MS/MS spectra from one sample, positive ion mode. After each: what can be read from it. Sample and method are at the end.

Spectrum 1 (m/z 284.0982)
'85.0289','10' <C4H5O2+>;'87.0446','100' <C4H7O2+>;'97.0288','10' <C5H5O2+>
'105.0186','8' <C3H5O4+>;'105.0550','28' <C4H9O3+>;'127.0391','11' <C6H7O3+>
'136.0618','73' <C5H6N5+>;'145.0494','5' <C6H9O4+>;'152.0566','5' <C5H6N5O+>
'284.1008','7' <precursor>
-> Tentative composition C10H14N5O5+. This scan alone may not settle the call. Confidence 0.70. It comes off at 49 s.
Structure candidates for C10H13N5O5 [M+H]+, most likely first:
  Guanosine, Nc1nc2c(ncn2C2OC(CO)C(O)C2O)c(=O)[nH]1 (10%)
  O=c1[nH]c(NC2OCC(O)C(O)C2O)nc2nc[nH]c12 (3%)
  something else (87%)

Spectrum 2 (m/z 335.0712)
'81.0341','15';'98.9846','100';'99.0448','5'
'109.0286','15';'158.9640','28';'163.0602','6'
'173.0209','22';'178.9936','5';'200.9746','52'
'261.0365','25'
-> Small ions: 163.0602 C6H11O5+, 109.0286 C6H5O2+, 81.0341 C5H5O+. It comes off at 44 s.

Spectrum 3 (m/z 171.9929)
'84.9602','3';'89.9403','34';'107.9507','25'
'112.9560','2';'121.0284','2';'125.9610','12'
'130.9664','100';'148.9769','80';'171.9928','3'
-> Likely inorganic or metal-containing ion. Confidence 0.80. It comes off at 66 s.

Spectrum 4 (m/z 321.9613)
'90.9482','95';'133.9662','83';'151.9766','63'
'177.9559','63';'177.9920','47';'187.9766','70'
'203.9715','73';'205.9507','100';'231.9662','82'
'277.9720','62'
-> Likely inorganic or metal-containing ion. Confidence 0.80. It comes off at 46 s.

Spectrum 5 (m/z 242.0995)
'85.0289','2' <C4H5O2+>;'112.0371','5' <C3H7NNaO2+>;'136.0477','3'
'138.0543','2' <C7H8NO2+>;'153.0521','10' <C6H10NaO3+>;'164.0426','6'
'177.9559','3';'195.9668','2';'224.0894','15' <C9H15NNaO4+>
'242.0996','100' <precursor>
-> [M+Na]+ of C9H17NO5, probably pantothenic acid, CC(C)(CO)C(O)C(=O)NCCC(=O)O. Confidence 0.80. It comes off at 88 s.
Structure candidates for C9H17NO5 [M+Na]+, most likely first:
  pantothenic acid, CC(C)(CO)C(O)C(=O)NCCC(=O)O (80%)
  something else (20%)

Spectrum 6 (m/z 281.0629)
'82.9457','3';'84.9602','4';'118.9714','3'
'203.0325','5' <C9H8NaO4+>;'220.9360','6';'231.0264','12'
'235.0579','7' <C10H12NaO5+>;'237.9084','4';'263.0523','100' <C11H12NaO6+>
'281.0629','75' <precursor>
-> C11H14NaO7+; most likely C11H14O7 as [M+Na]+. No structure assigned. Confidence 0.89. It comes off at 88 s.

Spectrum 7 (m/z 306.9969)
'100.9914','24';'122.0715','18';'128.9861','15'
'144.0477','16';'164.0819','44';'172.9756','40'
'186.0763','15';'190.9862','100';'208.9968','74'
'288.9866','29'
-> Likely metal adduct ion. Confidence 0.57. It comes off at 48 s.

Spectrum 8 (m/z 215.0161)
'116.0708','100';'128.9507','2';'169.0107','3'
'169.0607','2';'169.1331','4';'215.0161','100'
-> Composition C6H8NaO7+; not identified further. It comes off at 52 s.

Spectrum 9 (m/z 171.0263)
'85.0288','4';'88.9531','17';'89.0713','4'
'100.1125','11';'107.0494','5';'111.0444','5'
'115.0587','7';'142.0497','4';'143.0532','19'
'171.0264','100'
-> Tentative composition C5H8NaO5+. The call may need more than this one scan. It comes off at 56 s.

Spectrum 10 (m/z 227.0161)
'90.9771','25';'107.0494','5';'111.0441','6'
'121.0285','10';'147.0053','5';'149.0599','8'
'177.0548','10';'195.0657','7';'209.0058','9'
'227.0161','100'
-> Tentative composition C7H8NaO7+. It comes off at 71 s.

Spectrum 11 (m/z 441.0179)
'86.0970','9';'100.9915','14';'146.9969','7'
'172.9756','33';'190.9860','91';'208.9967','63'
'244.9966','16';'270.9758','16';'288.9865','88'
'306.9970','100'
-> Small ions: 86.0970 C5H12N+. It comes off at 48 s.

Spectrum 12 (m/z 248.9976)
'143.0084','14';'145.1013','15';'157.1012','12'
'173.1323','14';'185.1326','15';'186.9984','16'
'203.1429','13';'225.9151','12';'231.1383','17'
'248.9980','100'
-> Likely inorganic or metal-containing ion. This scan alone may not settle the call. Confidence 0.77. It comes off at 72 s.

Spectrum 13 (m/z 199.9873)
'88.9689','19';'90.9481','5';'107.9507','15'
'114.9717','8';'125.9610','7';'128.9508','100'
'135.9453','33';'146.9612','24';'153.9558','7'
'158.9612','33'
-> Likely inorganic or metal-containing ion. Confidence 0.80. It comes off at 67 s.

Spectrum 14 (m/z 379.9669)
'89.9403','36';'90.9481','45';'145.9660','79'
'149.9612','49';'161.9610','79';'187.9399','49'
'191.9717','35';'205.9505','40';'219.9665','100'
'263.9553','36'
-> Likely inorganic or metal-containing ion. Confidence 0.80. It comes off at 51 s.

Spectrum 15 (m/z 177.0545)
'88.9689','13';'91.0546','21' <C7H7+>;'93.0703','49' <C7H9+>
'105.0702','17' <C8H9+>;'121.0649','30' <C8H9O+>;'128.9508','57'
'135.9453','24';'146.9611','15';'149.0596','100' <C9H9O2+>
'177.0544','64' <precursor>
-> Tentative composition C10H9O3+. Confidence 0.72. It comes off at 51 s.

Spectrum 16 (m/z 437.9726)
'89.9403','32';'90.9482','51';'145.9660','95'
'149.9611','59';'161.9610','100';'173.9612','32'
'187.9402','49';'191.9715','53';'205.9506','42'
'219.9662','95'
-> Likely inorganic or metal-containing ion. Confidence 0.80. It comes off at 50 s.

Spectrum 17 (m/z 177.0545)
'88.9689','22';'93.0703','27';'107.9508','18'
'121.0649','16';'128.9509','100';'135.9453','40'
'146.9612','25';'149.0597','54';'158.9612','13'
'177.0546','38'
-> Tentative composition C10H9O3+. Some main peaks are unassigned, so the spectrum may be mixed. It comes off at 83 s.

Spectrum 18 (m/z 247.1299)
'86.0969','100' <C5H12N+>;'88.0398','45' <C3H6NO2+>;'132.1020','78' <C6H14NO2+>
'141.1021','35' <C7H13N2O+>;'166.0860','38' <C9H12NO2+>;'187.1075','17' <C8H15N2O3+>
'201.1240','83' <C9H17N2O3+>;'212.0912','28' <C10H14NO4+>;'219.1371','21'
'247.1294','20' <precursor>
-> Tentatively aspartylleucine, CC(C)CC(NC(=O)C(N)CC(=O)O)C(=O)O or a related isomer (C10H18N2O5, [M+H]+). Confidence 0.65. It comes off at 77 s.
Structure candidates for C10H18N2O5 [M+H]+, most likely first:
  aspartylleucine, CC(C)CC(NC(=O)C(N)CC(=O)O)C(=O)O (65%)
  Asp-Ile, CCC(C)C(NC(=O)C(N)CC(=O)O)C(=O)O (8%)
  something else (27%)

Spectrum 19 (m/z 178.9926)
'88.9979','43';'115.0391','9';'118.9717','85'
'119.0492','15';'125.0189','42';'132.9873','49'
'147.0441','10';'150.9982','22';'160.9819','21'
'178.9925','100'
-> Precursor loses H2O to 160.9819, CO to 150.9982, CH2O2 to 132.9873, C2H4O2 to 118.9717. It comes off at 46 s.

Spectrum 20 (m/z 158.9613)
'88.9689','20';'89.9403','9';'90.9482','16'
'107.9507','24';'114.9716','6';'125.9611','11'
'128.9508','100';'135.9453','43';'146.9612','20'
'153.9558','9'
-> Likely inorganic or metal-containing ion. Confidence 0.80. It comes off at 73 s.

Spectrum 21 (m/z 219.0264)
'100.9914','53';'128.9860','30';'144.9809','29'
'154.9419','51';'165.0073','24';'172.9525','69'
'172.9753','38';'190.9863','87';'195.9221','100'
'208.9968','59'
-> Not annotated. It comes off at 45 s.

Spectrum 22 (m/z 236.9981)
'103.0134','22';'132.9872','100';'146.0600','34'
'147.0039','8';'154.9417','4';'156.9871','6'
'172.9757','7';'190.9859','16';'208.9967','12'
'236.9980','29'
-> Likely inorganic or metal-containing ion. This scan alone may not settle the call. Confidence 0.78. It comes off at 51 s.

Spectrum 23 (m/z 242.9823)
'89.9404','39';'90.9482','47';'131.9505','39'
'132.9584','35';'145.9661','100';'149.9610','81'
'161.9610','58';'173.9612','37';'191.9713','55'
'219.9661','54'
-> Likely inorganic or metal-containing ion. Confidence 0.80. It comes off at 64 s.

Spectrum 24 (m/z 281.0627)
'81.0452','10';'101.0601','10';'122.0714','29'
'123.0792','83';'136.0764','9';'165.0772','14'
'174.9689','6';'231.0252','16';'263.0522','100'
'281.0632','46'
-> Composition C11H14NaO7+; not identified further. This scan alone may not settle the call. It comes off at 65 s.

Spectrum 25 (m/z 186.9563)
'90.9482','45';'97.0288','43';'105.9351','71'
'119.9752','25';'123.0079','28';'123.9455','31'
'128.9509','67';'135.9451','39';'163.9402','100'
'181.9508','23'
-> Likely inorganic or metal-containing ion. Confidence 0.80. It comes off at 61 s.

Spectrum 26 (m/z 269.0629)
'149.0204','26' <C6H6NaO3+>;'158.9640','13';'193.1819','4'
'200.9742','28';'251.0522','78' <C10H12NaO6+>;'269.0630','100' <precursor>
-> C10H14NaO7+; most likely C10H14O7 as [M+Na]+. No structure assigned. Confidence 0.78. It comes off at 82 s.
Structure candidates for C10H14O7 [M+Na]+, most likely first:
  1-(furan-2-yl)-2,3,4,5,6-pentahydroxyhexan-1-one, O=C(c1ccco1)C(O)C(O)C(O)C(O)CO (21%)
  something else (79%)

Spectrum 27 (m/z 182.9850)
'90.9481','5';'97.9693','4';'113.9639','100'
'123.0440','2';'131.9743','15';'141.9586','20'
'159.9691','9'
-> Likely inorganic or metal-containing ion. Confidence 0.80. It comes off at 65 s.

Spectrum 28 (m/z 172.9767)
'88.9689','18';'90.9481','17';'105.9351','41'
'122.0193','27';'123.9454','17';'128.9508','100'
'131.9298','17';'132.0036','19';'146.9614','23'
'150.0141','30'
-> Likely inorganic or metal-containing ion. Confidence 0.80. It comes off at 53 s.

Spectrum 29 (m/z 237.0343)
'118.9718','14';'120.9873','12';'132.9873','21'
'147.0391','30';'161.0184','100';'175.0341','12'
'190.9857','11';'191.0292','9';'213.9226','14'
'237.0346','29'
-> Likely inorganic or metal-containing ion. Confidence 0.80. It comes off at 79 s.

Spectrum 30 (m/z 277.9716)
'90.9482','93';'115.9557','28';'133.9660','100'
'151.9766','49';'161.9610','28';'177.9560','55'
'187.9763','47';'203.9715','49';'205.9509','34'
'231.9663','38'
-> Likely inorganic or metal-containing ion. Confidence 0.80. It comes off at 46 s.

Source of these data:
Species: Stachytarpheta cayennensis
Mass spectrometer: Q Exactive
Extract: methanol-water (4:1)
Method: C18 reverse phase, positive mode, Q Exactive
Material: plant
Latitude and longitude as deposited: 21.62 N, 158.02 W
Data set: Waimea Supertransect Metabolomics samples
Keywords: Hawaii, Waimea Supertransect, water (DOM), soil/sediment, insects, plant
